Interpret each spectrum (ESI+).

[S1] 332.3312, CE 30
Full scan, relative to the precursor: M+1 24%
58.0659 8 C3H8N+
91.0547 27 C7H7+
240.2685 22 C16H34N+ (loss of C7H8)
332.3309 100 precursor
Call: [M]+ of C23H42N; probably Benzyl-dimethyl-tetradecylammonium, CCCCCCCCCCCCCC[N+](C)(C)Cc1ccccc1 or a near isomer. Class: Benzene and substituted derivatives. Confidence 0.83. It comes off at 3.3 min.
Candidates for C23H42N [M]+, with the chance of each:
- Benzyl-dimethyl-tetradecylammonium, CCCCCCCCCCCCCC[N+](C)(C)Cc1ccccc1 (83%)
- other (17%)

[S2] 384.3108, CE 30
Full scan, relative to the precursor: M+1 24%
57.0708 18 C4H9+
60.0816 36 C3H10N+
74.0972 12 C4H12N+
84.0814 7 C5H10N+
85.1018 8 C6H13+
88.1127 25 C5H14N+
89.0603 23
102.1282 100 C6H16N+
121.0651 18 C8H9O+
122.0685 12
133.0862 7
156.1019 5 C8H14NO2+
165.0911 9 C10H13O2+
166.0944 6
Call: Tentative composition C22H42NO4+. Confidence 0.80. It comes off at 3.3 min.

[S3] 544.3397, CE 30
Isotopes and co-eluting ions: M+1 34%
86.0970 6 C5H12N+
102.1282 3
184.0734 100 C5H15NO4P+
Call: A weak lead: LPC 20:4, C28H50NO7P, [M+H]+. Confidence 0.53. It comes off at 3.3 min.

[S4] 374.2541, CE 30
60.0816 13 C3H10N+
74.0971 29 C4H12N+
85.1018 9 C6H13+
88.1127 20 C5H14N+
102.1282 100 C6H16N+
133.0651 3
239.2368 6 C16H31O+
Call: Tentative composition C19H36NO6+. Confidence 0.62. The spectrum may be mixed. It comes off at 3.3 min.

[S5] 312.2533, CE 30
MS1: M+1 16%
57.0708 100 C4H9+
59.0500 5 C3H7O+
74.0972 11
88.1127 7
89.0603 56
91.0548 23 C7H7+
95.0499 11 C6H7O+
95.0862 4 C7H11+
102.1282 11
113.1329 4 C8H17+
121.0651 53 C8H9O+
139.0754 6 C8H11O2+
149.0234 4
165.0911 27 C10H13O2+
183.1017 100 C10H15O3+
Call: [M+NH4]+ of C18H30O3; best candidate, uncertain: NP-40, CC(C)(C)CC(C)(C)c1ccc(OCCOCCO)cc1. Confidence 0.52. It comes off at 3.2 min.
Candidates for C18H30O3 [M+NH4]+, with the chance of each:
- NP-40, CC(C)(C)CC(C)(C)c1ccc(OCCOCCO)cc1 (52%)
- 2-[2-[2-(2,4,4-trimethylpentan-2-yl)phenoxy]ethoxy]ethanol, CC(C)(C)CC(C)(C)c1ccccc1OCCOCCO (4%)
- other (44%)

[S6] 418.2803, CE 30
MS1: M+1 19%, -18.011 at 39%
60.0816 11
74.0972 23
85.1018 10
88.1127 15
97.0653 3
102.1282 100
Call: Candidate ion formulas, none certain: C21H40NO7+ 0.90. Under C21H40NO7+: fragment formulas: 102.1282 C6H16N+, 88.1127 C5H14N+, 85.1018 C6H13+, 74.0972 C4H12N+, 60.0816 C3H10N+. It comes off at 3.2 min.

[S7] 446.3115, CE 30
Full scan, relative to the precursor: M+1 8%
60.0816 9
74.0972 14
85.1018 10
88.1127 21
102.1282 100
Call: Candidate ion formulas, none certain: C23H44NO7+ 0.88. Under C23H44NO7+: fragments: 102.1282 C6H16N+, 88.1127 C5H14N+, 85.1018 C6H13+, 74.0972 C4H12N+, 60.0816 C3H10N+. It comes off at 3.3 min.

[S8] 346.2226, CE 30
60.0816 32
68.9124 5
68.9145 4
69.0706 4
74.0972 57
81.0705 4
85.1019 10 C6H13+
88.1127 19
91.0548 5 C7H7+
95.0860 6 C7H11+
97.0653 7 C6H9O+
98.9846 3
99.0445 8 C5H7O2+
101.0602 5 C5H9O2+
102.1282 100
109.1016 3
113.0601 9 C6H9O2+
115.0757 4
123.0806 4 C8H11O+
254.2480 3
279.2321 4
Call: Tentative composition C17H32NO6+. Confidence 0.89. The spectrum may be mixed. It comes off at 3.3 min.

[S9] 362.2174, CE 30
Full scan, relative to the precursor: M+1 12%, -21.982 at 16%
55.0551 16 C4H7+
57.0344 15 C3H5O+
59.0500 14 C3H7O+
60.0816 32
69.0612 9
69.0707 18 C5H9+
71.0500 17 C4H7O+
73.0655 9 C4H9O+
74.0972 52
85.0654 15 C5H9O+
85.1019 11 C6H13+
88.1127 15
95.0861 13 C7H11+
97.0653 53 C6H9O+
99.0446 72 C5H7O2+
101.0602 24 C5H9O2+
102.1282 100
111.0809 19 C7H11O+
113.0601 32 C6H9O2+
115.0757 17 C6H11O2+
123.0808 13 C8H11O+
131.0705 11 C6H11O3+
Call: Tentative composition C17H32NO7+. Confidence 0.88. It comes off at 3.1 min.

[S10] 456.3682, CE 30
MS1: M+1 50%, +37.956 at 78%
57.0708 3
74.0972 100 C4H12N+
88.1127 8 C5H14N+
102.1282 15 C6H16N+
Call: Tentative composition C26H50NO5+. Confidence 0.53. It comes off at 3.2 min.

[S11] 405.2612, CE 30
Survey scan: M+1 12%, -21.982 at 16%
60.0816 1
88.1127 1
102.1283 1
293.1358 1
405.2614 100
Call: Composition C22H38NaO5+; not identified further. Another ion of the same compound would help confirm this. It comes off at 3.1 min.

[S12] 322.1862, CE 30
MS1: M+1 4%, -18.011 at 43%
55.0551 21 C4H7+
57.0344 33 C3H5O+
57.0707 12 C4H9+
59.0500 11 C3H7O+
60.0817 53
69.0343 25 C4H5O+
69.0642 7
69.0662 11
71.0500 16 C4H7O+
73.0655 8 C4H9O+
74.0972 100
75.0447 9 C3H7O2+
83.0498 14 C5H7O+
85.0655 21 C5H9O+
93.0705 14 C7H9+
95.0860 17 C7H11+
97.0654 34 C6H9O+
99.0446 49 C5H7O2+
101.0602 15 C5H9O2+
102.1283 18
111.0809 41 C7H11O+
113.0601 37 C6H9O2+
Call: Tentative composition C14H28NO7+. Confidence 0.76. It comes off at 3.2 min.

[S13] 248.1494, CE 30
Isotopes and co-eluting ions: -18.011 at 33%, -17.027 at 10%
55.0551 28 C4H7+
57.0344 46 C3H5O+
59.0500 79 C3H7O+
60.0817 43
61.0292 22 C2H5O2+
71.0499 66 C4H7O+
74.0972 80
85.0654 41 C5H9O+
97.0653 75 C6H9O+
99.0446 75 C5H7O2+
101.0602 100 C5H9O2+
111.0444 25 C6H7O2+
111.0807 38 C7H11O+
113.0601 77 C6H9O2+
121.1014 21 C9H13+
123.0807 42 C8H11O+
131.0704 26 C6H11O3+
153.0913 24 C9H13O2+ (loss of C2H9NO3)
171.0652 54 C8H11O4+ (loss of C3H11NO)
195.1017 23 C11H15O3+ (loss of 2 H2O + NH3)
213.1124 22 C11H17O4+ (loss of H2O + NH3)
225.0431 18
Call: Tentative composition C11H22NO5+. Confidence 0.87. It comes off at 3.2 min.

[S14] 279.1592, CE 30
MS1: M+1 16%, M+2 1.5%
57.0708 4
149.0235 100 C8H5O3+
Call: [M+H]+ of C16H22O4; a weak lead is Dibutyl phthalate, CCCCOC(=O)c1ccccc1C(=O)OCCCC or something close to it. Confidence 0.61. It comes off at 3.1 min.
Candidates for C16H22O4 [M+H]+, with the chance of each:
- Dibutyl phthalate, CCCCOC(=O)c1ccccc1C(=O)OCCCC (41%)
- Diisobutyl phthalate, CC(C)COC(=O)c1ccccc1C(=O)OCC(C)C (11%)
- Octyl hydrogen phthalate, CCCCCCCCOC(=O)c1ccccc1C(=O)O (7%)
- MEHP, CCCCC(CC)COC(=O)c1ccccc1C(=O)O (4%)
- other (37%)

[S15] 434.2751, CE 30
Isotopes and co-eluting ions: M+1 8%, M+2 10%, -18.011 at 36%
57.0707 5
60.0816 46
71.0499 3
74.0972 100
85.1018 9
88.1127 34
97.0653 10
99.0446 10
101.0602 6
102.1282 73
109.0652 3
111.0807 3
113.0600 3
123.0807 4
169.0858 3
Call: Candidate ion formulas, none certain: C21H40NO8+ 0.85. Under C21H40NO8+: peaks explained: 123.0807 C8H11O+, 101.0602 C5H9O2+, 99.0446 C5H7O2+, 97.0653 C6H9O+, 85.1018 C6H13+, 57.0707 C4H9+. It comes off at 3.3 min.

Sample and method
Sample origin: Homo sapiens
Mass spectrometer: Thermo Q Exactive Orbitrap
Extract: methanol/MTBE/water lipid extraction (upper MTBE phase)
Material: pancreatic cancer cells
Strain: MiaPaCa-2
Sample: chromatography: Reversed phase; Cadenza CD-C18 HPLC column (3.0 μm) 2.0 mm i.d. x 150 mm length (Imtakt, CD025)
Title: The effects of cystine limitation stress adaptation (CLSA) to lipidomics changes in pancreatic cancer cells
